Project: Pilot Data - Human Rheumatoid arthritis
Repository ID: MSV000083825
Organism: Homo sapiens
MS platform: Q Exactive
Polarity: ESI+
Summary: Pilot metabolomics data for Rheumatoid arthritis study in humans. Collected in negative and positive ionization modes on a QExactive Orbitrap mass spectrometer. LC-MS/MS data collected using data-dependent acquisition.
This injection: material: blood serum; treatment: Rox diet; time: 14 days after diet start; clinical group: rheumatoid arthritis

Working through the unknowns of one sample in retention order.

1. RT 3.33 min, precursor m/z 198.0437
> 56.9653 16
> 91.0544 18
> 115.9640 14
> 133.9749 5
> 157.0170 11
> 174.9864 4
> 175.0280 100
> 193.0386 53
Likely metal adduct ion. Confidence 0.65.

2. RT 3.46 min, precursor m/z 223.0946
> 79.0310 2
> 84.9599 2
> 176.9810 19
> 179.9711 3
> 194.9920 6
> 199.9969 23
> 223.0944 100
Ion formula probably C10H16NaO4+.

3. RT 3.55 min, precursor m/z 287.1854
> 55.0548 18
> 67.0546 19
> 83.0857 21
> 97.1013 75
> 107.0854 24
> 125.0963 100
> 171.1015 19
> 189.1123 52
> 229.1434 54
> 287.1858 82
Ion formula probably C15H27O5+. Confidence 0.76.
Peak formulas, by exact mass: 55.0548 = C4H7+; 67.0546 = C5H7+; 83.0857 = C6H11+; 97.1013 = C7H13+; 107.0854 = C8H11+; 125.0963 = C8H13O+; 171.1015 = C9H15O3+; 189.1123 = C9H17O4+ (loss of C6H10O); 229.1434 = C12H21O4+ (loss of C3H6O); 287.1858 = C15H27O5+ (precursor)

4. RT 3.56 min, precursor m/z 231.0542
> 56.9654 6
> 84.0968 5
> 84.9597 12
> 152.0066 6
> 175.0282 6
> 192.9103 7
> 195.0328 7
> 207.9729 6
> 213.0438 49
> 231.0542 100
Likely metal adduct ion. Confidence 0.95.

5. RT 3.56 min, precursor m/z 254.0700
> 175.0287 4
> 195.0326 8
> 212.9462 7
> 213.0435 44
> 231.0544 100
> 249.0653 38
Likely metal adduct ion. Confidence 0.73.

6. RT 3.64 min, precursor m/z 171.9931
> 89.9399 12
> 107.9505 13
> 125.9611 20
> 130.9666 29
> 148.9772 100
Likely inorganic or metal-containing ion. Confidence 0.80.

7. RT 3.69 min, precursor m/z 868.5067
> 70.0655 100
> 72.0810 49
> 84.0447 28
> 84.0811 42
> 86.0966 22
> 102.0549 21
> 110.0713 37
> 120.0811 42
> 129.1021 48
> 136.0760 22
Fragments with one fitting formula: 136.0760 C8H10NO+, 120.0811 C8H10N+, 110.0713 C5H8N3+, 102.0549 C4H8NO2+, 86.0966 C5H12N+, 84.0811 C5H10N+, 84.0447 C4H6NO+, 72.0810 C4H10N+, 70.0655 C4H8N+. No confident formula. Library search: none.

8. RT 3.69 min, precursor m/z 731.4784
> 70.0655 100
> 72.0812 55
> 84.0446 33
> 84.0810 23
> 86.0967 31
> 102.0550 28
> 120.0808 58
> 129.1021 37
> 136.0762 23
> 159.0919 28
Fragments with one fitting formula: 159.0919 C10H11N2+, 136.0762 C8H10NO+, 120.0808 C8H10N+, 102.0550 C4H8NO2+, 86.0967 C5H12N+, 84.0810 C5H10N+, 84.0446 C4H6NO+, 72.0812 C4H10N+, 70.0655 C4H8N+. No confident formula. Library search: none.

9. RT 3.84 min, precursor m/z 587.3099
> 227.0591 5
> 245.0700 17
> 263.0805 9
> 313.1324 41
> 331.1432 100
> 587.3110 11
Ranked ion formulas (unconfirmed): C33H44N2NaO6+ (score 0.14, explains 100%). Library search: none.

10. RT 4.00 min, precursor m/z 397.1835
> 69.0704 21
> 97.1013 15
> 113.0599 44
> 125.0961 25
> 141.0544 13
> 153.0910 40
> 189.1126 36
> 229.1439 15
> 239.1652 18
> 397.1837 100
Fragments with one fitting formula: 125.0961 C8H13O+, 113.0599 C6H9O2+, 97.1013 C7H13+, 69.0704 C5H9+. Ranked ion formulas (unconfirmed): C18H30NaO8+ (score 0.24, explains 91%). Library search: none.

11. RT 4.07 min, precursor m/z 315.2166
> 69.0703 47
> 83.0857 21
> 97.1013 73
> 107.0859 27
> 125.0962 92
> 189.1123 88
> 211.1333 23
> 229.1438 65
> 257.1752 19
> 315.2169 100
Ion formula probably C17H31O5+. Confidence 0.59.
Peak formulas, by exact mass: 69.0703 = C5H9+; 83.0857 = C6H11+; 97.1013 = C7H13+; 107.0859 = C8H11+; 125.0962 = C8H13O+; 189.1123 = C9H17O4+; 211.1333 = C12H19O3+; 229.1438 = C12H21O4+ (loss of C5H10O); 257.1752 = C14H25O4+ (loss of C3H6O); 315.2169 = C17H31O5+ (precursor)

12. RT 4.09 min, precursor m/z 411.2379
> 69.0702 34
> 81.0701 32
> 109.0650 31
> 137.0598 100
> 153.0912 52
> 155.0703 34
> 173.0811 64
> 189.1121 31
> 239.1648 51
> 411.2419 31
Ion formula probably C22H35O7+. Confidence 0.73.
Peak formulas, by exact mass: 69.0702 = C5H9+; 81.0701 = C6H9+; 109.0650 = C7H9O+; 137.0598 = C8H9O2+; 153.0912 = C9H13O2+; 155.0703 = C8H11O3+; 173.0811 = C8H13O4+; 189.1121 = C9H17O4+; 239.1648 = C14H23O3+; 411.2419 = C22H35O7+ (precursor)
Structure candidates for C22H34O7 [M+H]+, most likely first: COC1C(OC(=O)C=CC(O)C(C)O)CCC2(CO2)C1C1(C)OC1CC=C(C)C (34%); other (66%)

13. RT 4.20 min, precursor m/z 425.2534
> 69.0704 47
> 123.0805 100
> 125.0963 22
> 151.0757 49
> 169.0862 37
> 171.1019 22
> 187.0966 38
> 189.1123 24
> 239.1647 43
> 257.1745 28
Ion formula probably C23H37O7+. Confidence 0.53.
Peak formulas, by exact mass: 69.0704 = C5H9+; 123.0805 = C8H11O+; 125.0963 = C8H13O+; 151.0757 = C9H11O2+; 169.0862 = C9H13O3+; 171.1019 = C9H15O3+; 187.0966 = C9H15O4+; 189.1123 = C9H17O4+; 239.1647 = C14H23O3+; 257.1745 = C14H25O4+

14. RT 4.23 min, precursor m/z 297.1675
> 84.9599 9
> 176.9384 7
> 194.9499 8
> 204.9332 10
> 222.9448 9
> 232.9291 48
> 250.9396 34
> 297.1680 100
Likely inorganic or metal-containing ion. Confidence 0.80.

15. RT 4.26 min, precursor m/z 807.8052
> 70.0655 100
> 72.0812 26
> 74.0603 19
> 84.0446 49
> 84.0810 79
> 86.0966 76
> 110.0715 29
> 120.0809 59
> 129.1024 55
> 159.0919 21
Fragments with one fitting formula: 159.0919 C10H11N2+, 129.1024 C6H13N2O+, 120.0809 C8H10N+, 110.0715 C5H8N3+, 86.0966 C5H12N+, 84.0810 C5H10N+, 84.0446 C4H6NO+, 74.0603 C3H8NO+, 72.0812 C4H10N+, 70.0655 C4H8N+. No confident formula. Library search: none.

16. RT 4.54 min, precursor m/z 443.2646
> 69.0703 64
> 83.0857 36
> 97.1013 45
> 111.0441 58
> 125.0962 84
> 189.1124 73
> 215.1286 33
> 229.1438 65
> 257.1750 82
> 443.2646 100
Likely formula C23H38O8 ([M+H]+, ion C23H39O8+). Confidence 0.89.
Peak formulas, by exact mass: 69.0703 = C5H9+; 83.0857 = C6H11+; 97.1013 = C7H13+; 111.0441 = C6H7O2+; 125.0962 = C8H13O+; 189.1124 = C9H17O4+; 215.1286 = C11H19O4+; 229.1438 = C12H21O4+; 257.1750 = C14H25O4+; 443.2646 = C23H39O8+ (precursor)

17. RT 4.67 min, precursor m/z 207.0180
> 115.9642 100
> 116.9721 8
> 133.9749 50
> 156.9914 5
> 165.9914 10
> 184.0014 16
Likely inorganic or metal-containing ion. A better scan would help confirm this. Confidence 0.78.

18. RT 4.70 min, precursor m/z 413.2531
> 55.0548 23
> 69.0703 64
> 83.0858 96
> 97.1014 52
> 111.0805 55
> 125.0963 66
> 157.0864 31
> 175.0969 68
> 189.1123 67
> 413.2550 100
Ranked ion formulas (unconfirmed): C22H37O7+ (score 0.86, explains 100%). Under C22H37O7+: main product ions: 189.1123 C9H17O4+, 175.0969 C8H15O4+, 157.0864 C8H13O3+, 125.0963 C8H13O+, 111.0805 C7H11O+, 97.1014 C7H13+, 83.0858 C6H11+, 69.0703 C5H9+, 55.0548 C4H7+. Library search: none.

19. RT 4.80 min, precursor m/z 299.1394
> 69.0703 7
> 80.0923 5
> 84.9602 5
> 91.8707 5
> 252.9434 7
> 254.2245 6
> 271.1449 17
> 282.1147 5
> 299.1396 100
Ion formula probably C17H19N2O3+.

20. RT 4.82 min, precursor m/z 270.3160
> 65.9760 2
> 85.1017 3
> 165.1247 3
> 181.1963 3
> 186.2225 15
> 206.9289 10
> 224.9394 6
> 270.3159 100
Ion formula C18H40N+; adduct and structure open. A better scan would help confirm this.

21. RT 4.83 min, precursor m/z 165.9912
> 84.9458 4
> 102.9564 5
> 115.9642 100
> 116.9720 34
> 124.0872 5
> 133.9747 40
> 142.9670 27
Likely inorganic or metal-containing ion. Confidence 0.80.

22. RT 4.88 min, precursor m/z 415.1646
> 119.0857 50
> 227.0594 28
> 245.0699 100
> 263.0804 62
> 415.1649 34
Fragments with one fitting formula: 119.0857 C9H11+. Ranked ion formulas (unconfirmed): C16H33O8P2+ (score 0.09, explains 100%). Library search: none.

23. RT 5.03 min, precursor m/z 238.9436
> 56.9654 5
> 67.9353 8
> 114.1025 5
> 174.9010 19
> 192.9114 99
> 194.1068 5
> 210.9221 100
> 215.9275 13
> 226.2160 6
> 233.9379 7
Likely inorganic or metal-containing ion. Confidence 0.80.

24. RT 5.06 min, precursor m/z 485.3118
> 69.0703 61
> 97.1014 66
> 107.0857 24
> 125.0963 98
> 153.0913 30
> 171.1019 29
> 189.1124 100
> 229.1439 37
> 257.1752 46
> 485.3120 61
Ion formula probably C26H45O8+. Confidence 0.69.
Peak formulas, by exact mass: 69.0703 = C5H9+; 97.1014 = C7H13+; 107.0857 = C8H11+; 125.0963 = C8H13O+; 153.0913 = C9H13O2+; 171.1019 = C9H15O3+; 189.1124 = C9H17O4+; 229.1439 = C12H21O4+; 257.1752 = C14H25O4+; 485.3120 = C26H45O8+ (precursor)

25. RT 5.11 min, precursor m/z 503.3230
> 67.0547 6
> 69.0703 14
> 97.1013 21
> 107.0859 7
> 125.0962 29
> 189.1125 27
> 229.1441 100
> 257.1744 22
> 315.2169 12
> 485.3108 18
Likely formula C26H46O9 ([M+H]+, ion C26H47O9+). Confidence 0.77.
Peak formulas, by exact mass: 67.0547 = C5H7+; 69.0703 = C5H9+; 97.1013 = C7H13+; 107.0859 = C8H11+; 125.0962 = C8H13O+; 189.1125 = C9H17O4+; 229.1441 = C12H21O4+; 257.1744 = C14H25O4+; 315.2169 = C17H31O5+; 485.3108 = C26H45O8+ (loss of H2O)

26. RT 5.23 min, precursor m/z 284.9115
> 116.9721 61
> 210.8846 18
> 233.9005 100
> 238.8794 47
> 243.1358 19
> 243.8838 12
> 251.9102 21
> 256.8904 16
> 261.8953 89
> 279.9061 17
Likely inorganic or metal-containing ion. Confidence 0.80.

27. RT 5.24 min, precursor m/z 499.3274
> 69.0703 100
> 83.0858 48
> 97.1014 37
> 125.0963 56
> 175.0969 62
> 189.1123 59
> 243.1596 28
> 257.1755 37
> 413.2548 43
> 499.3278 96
Ion formula probably C27H47O8+. Confidence 0.54.
Peak formulas, by exact mass: 69.0703 = C5H9+; 83.0858 = C6H11+; 97.1014 = C7H13+; 125.0963 = C8H13O+; 175.0969 = C8H15O4+; 189.1123 = C9H17O4+; 243.1596 = C13H23O4+; 257.1755 = C14H25O4+; 413.2548 = C22H37O7+ (loss of C5H10O); 499.3278 = C27H47O8+ (precursor)

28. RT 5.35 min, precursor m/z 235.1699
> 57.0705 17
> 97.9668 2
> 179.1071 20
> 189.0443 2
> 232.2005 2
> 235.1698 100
Likely formula C15H22O2 ([M+H]+, ion C15H23O2+). Confidence 0.82.
Peak formulas, by exact mass: 57.0705 = C4H9+; 179.1071 = C11H15O2+ (loss of C4H8); 235.1698 = C15H23O2+ (precursor)
Structure candidates for C15H22O2 [M+H]+, most likely first: 3,5-Ditert-butyl-4-hydroxybenzaldehyde, CC(C)(C)c1cc(C=O)cc(C(C)(C)C)c1O (44%); 3,5-Di-tert-butylsalicylaldehyde, CC(C)(C)c1cc(C=O)c(O)c(C(C)(C)C)c1 (10%); 6-tert-butyl-2,2-dimethyl-3,4-dihydrochromen-7-ol, CC1(C)CCc2cc(C(C)(C)C)c(O)cc2O1 (5%); other (41%)

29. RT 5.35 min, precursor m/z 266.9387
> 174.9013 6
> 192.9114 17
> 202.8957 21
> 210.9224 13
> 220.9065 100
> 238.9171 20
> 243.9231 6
Likely inorganic or metal-containing ion. Confidence 0.80.

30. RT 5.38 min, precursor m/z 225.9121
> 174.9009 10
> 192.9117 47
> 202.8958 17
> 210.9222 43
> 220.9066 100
Likely inorganic or metal-containing ion. Confidence 0.80.

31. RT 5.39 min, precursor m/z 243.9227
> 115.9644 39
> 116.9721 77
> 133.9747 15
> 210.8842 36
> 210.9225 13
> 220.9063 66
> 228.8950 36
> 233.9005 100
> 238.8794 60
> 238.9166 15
Likely inorganic or metal-containing ion. Confidence 0.80.

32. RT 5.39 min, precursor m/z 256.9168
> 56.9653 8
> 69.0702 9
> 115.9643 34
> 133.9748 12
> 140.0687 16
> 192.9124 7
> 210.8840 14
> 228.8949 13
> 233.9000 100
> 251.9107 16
Likely inorganic or metal-containing ion. Confidence 0.80.

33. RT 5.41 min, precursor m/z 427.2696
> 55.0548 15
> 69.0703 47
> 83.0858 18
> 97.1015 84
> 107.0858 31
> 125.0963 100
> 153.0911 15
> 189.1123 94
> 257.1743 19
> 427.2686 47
Ion formula probably C23H39O7+. Confidence 0.51.
Peak formulas, by exact mass: 55.0548 = C4H7+; 69.0703 = C5H9+; 83.0858 = C6H11+; 97.1015 = C7H13+; 107.0858 = C8H11+; 125.0963 = C8H13O+; 153.0911 = C9H13O2+; 189.1123 = C9H17O4+; 257.1743 = C14H25O4+; 427.2686 = C23H39O7+ (precursor)

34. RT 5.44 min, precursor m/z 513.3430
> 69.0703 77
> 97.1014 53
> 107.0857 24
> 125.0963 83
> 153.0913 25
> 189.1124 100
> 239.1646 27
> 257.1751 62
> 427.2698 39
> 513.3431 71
Ion formula probably C28H49O8+. Confidence 0.74.
Peak formulas, by exact mass: 69.0703 = C5H9+; 97.1014 = C7H13+; 107.0857 = C8H11+; 125.0963 = C8H13O+; 153.0913 = C9H13O2+; 189.1124 = C9H17O4+; 239.1646 = C14H23O3+; 257.1751 = C14H25O4+; 427.2698 = C23H39O7+ (loss of C5H10O); 513.3431 = C28H49O8+ (precursor)
